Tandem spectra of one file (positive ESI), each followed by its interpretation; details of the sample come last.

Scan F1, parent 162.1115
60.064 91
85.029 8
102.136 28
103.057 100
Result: Tentative composition C7H16NO3+. A better scan would help confirm this. Much of the strong signal is not assigned to this ion. tR 2.1 min.

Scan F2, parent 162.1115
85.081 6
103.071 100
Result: Tentative composition C7H16NO3+. A better scan would help confirm this. Much of the strong signal is not assigned to this ion. tR 2.2 min.

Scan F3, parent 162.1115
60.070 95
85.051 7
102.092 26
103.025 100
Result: Composition C7H16NO3+; not identified further. A better scan would help confirm this. tR 2.1 min.

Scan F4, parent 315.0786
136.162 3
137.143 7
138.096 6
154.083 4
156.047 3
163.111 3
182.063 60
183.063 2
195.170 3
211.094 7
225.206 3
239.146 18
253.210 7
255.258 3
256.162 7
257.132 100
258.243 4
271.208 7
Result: Tentative composition C10H16N2NaO8+. A better scan would help confirm this. Much of the strong signal is not assigned to this ion. tR 2.1 min.

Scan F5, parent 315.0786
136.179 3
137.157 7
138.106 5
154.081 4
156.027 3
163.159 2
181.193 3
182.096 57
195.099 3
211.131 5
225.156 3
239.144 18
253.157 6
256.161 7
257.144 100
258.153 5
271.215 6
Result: Tentative composition C10H16N2NaO8+. A better scan would help confirm this. Much of the strong signal is not assigned to this ion. tR 2.2 min.

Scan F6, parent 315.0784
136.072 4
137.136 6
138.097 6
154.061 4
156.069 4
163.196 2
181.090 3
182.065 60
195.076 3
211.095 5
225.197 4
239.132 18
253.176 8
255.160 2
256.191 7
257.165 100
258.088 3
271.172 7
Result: Tentative composition C10H16N2NaO8+. A better scan would help confirm this. Much of the strong signal is not assigned to this ion. tR 2.1 min.

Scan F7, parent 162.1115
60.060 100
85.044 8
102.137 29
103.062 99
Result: Tentative composition C7H16NO3+. A better scan would help confirm this. Much of the strong signal is not assigned to this ion. tR 2.1 min.

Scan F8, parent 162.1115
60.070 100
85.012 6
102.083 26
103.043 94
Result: Tentative composition C7H16NO3+. A better scan would help confirm this. Much of the strong signal is not assigned to this ion. tR 2.2 min.

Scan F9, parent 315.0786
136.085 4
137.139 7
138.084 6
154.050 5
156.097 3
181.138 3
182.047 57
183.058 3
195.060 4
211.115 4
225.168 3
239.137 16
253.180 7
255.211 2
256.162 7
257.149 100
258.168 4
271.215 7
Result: Tentative composition C10H16N2NaO8+. A better scan would help confirm this. Much of the strong signal is not assigned to this ion. tR 2.2 min.

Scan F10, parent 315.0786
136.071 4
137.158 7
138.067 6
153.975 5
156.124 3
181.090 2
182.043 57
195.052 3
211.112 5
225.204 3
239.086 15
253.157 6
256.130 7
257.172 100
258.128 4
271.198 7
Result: Tentative composition C10H16N2NaO8+. A better scan would help confirm this. Much of the strong signal is not assigned to this ion. tR 2.2 min.

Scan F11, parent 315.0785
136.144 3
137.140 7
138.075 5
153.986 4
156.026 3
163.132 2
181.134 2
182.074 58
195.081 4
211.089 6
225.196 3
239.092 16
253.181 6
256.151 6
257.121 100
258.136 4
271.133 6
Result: Tentative composition C10H16N2NaO8+. A better scan would help confirm this. Much of the strong signal is not assigned to this ion. tR 2.2 min.

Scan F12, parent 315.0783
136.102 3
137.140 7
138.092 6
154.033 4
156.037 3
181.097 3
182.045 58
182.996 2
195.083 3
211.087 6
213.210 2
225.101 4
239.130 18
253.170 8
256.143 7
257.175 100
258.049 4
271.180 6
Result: Tentative composition C10H16N2NaO8+. A better scan would help confirm this. Much of the strong signal is not assigned to this ion. tR 2.1 min.

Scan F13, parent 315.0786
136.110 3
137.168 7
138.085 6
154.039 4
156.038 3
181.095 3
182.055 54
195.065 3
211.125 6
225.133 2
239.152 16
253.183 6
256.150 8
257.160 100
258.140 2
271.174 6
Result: Tentative composition C10H16N2NaO8+. A better scan would help confirm this. Much of the strong signal is not assigned to this ion. tR 2.2 min.

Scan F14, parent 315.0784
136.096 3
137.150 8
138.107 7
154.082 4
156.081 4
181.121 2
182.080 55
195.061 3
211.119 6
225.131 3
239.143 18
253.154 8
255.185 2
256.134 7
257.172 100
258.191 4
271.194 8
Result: Tentative composition C10H16N2NaO8+. A better scan would help confirm this. Much of the strong signal is not assigned to this ion. tR 2.1 min.

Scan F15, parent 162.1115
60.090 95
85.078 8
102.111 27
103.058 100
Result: Tentative composition C7H16NO3+. A better scan would help confirm this. Much of the strong signal is not assigned to this ion. tR 2.2 min.

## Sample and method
Organism or sample type: Homo sapiens
Mass spectrometer: LTQ Orbitrap Velos (Thermo Scientific)
Preparation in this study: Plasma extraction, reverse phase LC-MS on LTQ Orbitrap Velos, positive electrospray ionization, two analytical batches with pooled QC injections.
Material: maternal plasma
Data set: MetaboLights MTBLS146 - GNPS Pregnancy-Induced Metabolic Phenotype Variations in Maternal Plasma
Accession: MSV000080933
